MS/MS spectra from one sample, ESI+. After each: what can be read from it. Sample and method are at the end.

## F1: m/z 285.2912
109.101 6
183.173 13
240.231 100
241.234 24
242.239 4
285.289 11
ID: [M+H]+ of C17H36N2O; probably N-[3-(Dimethylamino)propyl]dodecanamide, CCCCCCCCCCCC(=O)NCCCN(C)C or a near isomer. Likely class: Fatty Acyls. tR 358 s.
Structure candidates for C17H36N2O [M+H]+, most likely first: N-[3-(Dimethylamino)propyl]dodecanamide, CCCCCCCCCCCC(=O)NCCCN(C)C: 90%; none of these: 10%
Peaks: 285.289 C17H37N2O+ (precursor); 240.231 C15H30NO+ (C2H7N lost); 183.173 C12H23O+; 109.101 C8H13+

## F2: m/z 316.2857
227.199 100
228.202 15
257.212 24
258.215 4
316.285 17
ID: Likely formula C18H38NO3 ([M]+, ion C18H38NO3+). Likely class: Organonitrogen compounds. tR 390 s.
Structure candidates for C18H38NO3 [M]+, most likely first: CCCCCCCCCCCC(=O)OCC[N+](C)(C)CCO (in silico): 14%; none of these: 86%
Peaks: 316.285 C18H38NO3+ (precursor); 257.212 C15H29O3+ (C3H9N lost); 227.199 C14H27O2+ (C4H11NO lost)

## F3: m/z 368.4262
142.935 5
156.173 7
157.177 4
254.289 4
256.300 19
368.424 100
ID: [M]+ of C25H54N; best candidate, uncertain: methyltrioctylammonium, CCCCCCCC[N+](C)(CCCCCCCC)CCCCCCCC. Likely class: Organonitrogen compounds. tR 545 s.
Structure candidates for C25H54N [M]+, most likely first: methyltrioctylammonium, CCCCCCCC[N+](C)(CCCCCCCC)CCCCCCCC: 51%; none of these: 49%
Peaks: 368.424 C25H54N+ (precursor); 256.300 C17H38N+; 156.173 C10H22N+

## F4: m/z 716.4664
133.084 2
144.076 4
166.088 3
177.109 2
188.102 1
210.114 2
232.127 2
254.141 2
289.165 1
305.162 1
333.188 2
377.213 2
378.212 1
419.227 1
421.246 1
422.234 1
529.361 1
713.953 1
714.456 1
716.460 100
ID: Tentative composition C34H70NO12S+. A better scan would help confirm this. tR 580 s.
Peaks: 529.361 C25H53O11+; 422.234 C19H36NO9+; 421.246 C20H37O9+; 133.084 C6H13O3+

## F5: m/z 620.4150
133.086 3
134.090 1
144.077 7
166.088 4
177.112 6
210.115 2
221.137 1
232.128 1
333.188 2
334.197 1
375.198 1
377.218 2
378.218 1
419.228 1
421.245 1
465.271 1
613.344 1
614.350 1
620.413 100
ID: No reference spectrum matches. Tentative formulas, best first: C35H58NO8+ (score 0.24, explains 82%). tR 641 s.

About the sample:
Study organism: Homo sapiens
Mass spectrometer: maXis
Health: no asthma
Material: child mattress dust
Data set: Mattress Dust
